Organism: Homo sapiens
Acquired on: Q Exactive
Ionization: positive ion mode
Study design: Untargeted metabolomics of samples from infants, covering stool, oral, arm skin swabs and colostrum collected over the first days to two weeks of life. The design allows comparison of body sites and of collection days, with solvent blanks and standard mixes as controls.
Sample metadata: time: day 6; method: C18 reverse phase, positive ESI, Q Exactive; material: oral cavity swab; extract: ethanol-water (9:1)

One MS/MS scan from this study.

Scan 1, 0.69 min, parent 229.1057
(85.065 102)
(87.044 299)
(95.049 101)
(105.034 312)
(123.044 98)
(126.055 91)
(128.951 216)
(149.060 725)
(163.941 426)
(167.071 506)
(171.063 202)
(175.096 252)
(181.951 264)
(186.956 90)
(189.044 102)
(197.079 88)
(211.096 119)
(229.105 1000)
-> Tentative composition C9H18NaO5+. A better scan would help confirm this.
